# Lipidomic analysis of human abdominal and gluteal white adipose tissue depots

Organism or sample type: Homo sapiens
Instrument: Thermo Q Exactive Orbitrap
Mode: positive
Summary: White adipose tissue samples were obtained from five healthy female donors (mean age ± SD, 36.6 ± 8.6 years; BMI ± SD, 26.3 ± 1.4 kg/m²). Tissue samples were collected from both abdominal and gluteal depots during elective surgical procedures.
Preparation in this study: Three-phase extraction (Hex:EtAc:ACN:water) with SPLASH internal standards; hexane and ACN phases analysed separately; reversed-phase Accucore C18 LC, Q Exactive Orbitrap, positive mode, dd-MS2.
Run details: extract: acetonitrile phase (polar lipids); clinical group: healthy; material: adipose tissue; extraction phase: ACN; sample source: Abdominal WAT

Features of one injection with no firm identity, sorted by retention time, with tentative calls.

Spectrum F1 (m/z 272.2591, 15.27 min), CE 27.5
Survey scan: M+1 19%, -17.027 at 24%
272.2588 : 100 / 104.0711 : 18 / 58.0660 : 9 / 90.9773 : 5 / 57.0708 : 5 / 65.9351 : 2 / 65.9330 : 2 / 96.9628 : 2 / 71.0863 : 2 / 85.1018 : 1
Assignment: [M+H]+ of C16H33NO2; probably 2-(Dodecyldimethylammonio)acetate, CCCCCCCCCCCC[N+](C)(C)CC(=O)[O-] or a near isomer.
Peak assignments: m/z 272.2588 C16H34NO2+ (precursor); m/z 104.0711 C4H10NO2+; m/z 85.1018 C6H13+; m/z 71.0863 C5H11+; m/z 58.0660 C3H8N+; m/z 57.0708 C4H9+
Ranked candidates for C16H33NO2 [M+H]+: 0.71 2-(Dodecyldimethylammonio)acetate, CCCCCCCCCCCC[N+](C)(C)CC(=O)[O-]; 0.29 something else

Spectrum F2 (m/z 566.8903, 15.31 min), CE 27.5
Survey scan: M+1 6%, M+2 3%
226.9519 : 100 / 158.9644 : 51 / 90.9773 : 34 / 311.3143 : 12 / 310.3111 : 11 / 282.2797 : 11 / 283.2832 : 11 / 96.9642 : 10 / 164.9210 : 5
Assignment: Reads as salt cluster ion (C8O8F12Na5+).

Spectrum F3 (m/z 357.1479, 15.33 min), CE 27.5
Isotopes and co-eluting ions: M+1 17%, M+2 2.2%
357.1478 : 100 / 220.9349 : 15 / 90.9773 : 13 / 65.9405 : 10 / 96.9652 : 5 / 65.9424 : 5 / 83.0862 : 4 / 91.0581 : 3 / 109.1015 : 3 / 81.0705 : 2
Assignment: Small ions: 109.1015 C8H13+, 83.0862 C6H11+, 81.0705 C6H9+. Formula: undetermined. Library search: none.

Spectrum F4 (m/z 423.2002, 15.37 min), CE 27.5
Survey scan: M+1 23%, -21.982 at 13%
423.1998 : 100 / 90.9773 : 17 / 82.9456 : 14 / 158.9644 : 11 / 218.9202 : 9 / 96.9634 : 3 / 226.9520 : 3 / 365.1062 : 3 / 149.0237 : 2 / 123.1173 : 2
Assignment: Composition C20H32NaO8+; not identified further. This ion alone may not settle the call.

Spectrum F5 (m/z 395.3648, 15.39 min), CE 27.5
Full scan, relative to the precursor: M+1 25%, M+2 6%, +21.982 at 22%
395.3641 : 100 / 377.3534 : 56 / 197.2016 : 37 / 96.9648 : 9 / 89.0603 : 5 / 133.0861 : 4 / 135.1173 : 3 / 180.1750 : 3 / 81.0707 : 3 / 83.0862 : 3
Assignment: Ion formula probably C24H47N2O2+.
Peak assignments: m/z 395.3641 C24H47N2O2+ (precursor); m/z 377.3534 C24H45N2O+ (H2O lost); m/z 197.2016 C12H25N2+; m/z 180.1750 C12H22N+; m/z 135.1173 C10H15+; m/z 83.0862 C6H11+; m/z 81.0707 C6H9+
Ranked candidates for C24H46N2O2 [M+H]+: 0.35 1,14-diazacyclohexacosane-2,15-dione, O=C1CCCCCCCCCCCNC(=O)CCCCCCCCCCCN1; 0.65 something else

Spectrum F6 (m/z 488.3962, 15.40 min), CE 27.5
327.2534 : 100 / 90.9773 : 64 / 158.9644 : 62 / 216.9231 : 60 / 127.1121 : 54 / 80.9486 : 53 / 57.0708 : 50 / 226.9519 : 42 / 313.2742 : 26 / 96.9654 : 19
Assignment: Ion formula probably C27H54NO6+. The spectrum may be mixed.
Peak assignments: m/z 327.2534 C19H35O4+; m/z 313.2742 C19H37O3+; m/z 127.1121 C8H15O+; m/z 57.0708 C4H9+

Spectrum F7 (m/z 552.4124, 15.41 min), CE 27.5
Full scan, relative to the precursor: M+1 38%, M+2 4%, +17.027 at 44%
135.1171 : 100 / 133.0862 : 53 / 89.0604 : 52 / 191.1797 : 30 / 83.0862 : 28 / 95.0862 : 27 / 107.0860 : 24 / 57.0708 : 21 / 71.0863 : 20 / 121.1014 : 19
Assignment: Ion formula probably C28H58NO9+.
Peak assignments: m/z 191.1797 C14H23+; m/z 135.1171 C10H15+; m/z 133.0862 C6H13O3+; m/z 121.1014 C9H13+; m/z 107.0860 C8H11+; m/z 95.0862 C7H11+; m/z 89.0604 C4H9O2+; m/z 83.0862 C6H11+; m/z 71.0863 C5H11+; m/z 57.0708 C4H9+

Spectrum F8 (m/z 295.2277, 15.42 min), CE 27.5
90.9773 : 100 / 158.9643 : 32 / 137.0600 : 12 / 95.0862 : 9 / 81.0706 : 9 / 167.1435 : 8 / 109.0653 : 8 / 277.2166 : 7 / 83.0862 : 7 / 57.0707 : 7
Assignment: Ion C18H31O3+, likely [M+H]+ of C18H30O3; structure open. Much of the strong signal is not assigned to this ion. The spectrum may be mixed.

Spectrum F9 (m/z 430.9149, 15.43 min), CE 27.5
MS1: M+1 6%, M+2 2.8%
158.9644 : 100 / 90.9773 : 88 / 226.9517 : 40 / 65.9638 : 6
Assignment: Reads as salt cluster ion (C6H6O12Na7+).

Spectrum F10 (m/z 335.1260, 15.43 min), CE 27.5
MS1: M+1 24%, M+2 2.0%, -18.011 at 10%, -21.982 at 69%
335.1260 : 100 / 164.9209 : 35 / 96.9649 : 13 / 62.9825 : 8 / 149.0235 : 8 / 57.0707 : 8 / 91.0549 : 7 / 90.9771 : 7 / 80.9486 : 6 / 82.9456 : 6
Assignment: Composition C19H20NaO4+; not identified further. This ion alone may not settle the call.

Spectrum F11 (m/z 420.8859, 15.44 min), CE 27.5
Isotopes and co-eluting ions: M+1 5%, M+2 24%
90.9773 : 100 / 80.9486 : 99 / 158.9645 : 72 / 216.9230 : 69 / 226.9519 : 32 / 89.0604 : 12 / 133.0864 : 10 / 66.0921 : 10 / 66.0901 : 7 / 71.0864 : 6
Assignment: Likely inorganic or metal-containing ion.

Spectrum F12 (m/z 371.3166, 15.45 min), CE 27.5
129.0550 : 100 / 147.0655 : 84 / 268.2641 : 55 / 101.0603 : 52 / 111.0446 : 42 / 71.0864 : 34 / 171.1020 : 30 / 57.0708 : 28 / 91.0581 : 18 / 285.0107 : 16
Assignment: [M+H]+ of C22H42O4; best candidate, uncertain: Di(2-ethylhexyl) adipate, CCCCC(CC)COC(=O)CCCCC(=O)OCC(CC)CCCC. Class: Fatty Acyls. The spectrum may be mixed.
Peak assignments: m/z 171.1020 C9H15O3+; m/z 147.0655 C6H11O4+; m/z 129.0550 C6H9O3+; m/z 111.0446 C6H7O2+; m/z 101.0603 C5H9O2+; m/z 71.0864 C5H11+; m/z 57.0708 C4H9+
Ranked candidates for C22H42O4 [M+H]+: 0.68 Di(2-ethylhexyl) adipate, CCCCC(CC)COC(=O)CCCCC(=O)OCC(CC)CCCC; 0.08 Dioctyl adipate, CCCCCCCCOC(=O)CCCCC(=O)OCCCCCCCC; 0.24 something else

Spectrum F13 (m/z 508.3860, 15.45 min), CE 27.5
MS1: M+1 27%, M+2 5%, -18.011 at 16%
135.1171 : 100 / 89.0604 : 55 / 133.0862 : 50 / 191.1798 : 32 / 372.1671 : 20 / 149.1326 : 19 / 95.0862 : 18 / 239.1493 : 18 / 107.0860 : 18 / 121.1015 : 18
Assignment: Ion C26H54NO8+, likely [M+NH4]+ of C26H50O8; structure open.
Peak assignments: m/z 239.1493 C10H23O6+; m/z 191.1798 C14H23+; m/z 149.1326 C11H17+; m/z 135.1171 C10H15+; m/z 133.0862 C6H13O3+; m/z 121.1015 C9H13+; m/z 107.0860 C8H11+; m/z 95.0862 C7H11+; m/z 89.0604 C4H9O2+

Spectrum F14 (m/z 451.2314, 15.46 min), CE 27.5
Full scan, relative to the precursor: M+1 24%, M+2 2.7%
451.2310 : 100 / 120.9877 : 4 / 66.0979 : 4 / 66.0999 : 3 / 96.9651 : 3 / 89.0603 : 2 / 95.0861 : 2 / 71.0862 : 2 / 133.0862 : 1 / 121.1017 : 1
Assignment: Composition C22H36NaO8+; not identified further. This ion alone may not settle the call.

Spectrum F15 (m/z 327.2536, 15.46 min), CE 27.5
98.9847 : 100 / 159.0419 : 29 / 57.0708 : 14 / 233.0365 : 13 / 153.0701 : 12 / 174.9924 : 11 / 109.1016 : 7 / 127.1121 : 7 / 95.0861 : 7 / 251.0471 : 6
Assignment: Composition C19H35O4+; not identified further. Possibly formed in the source. The spectrum may be mixed.
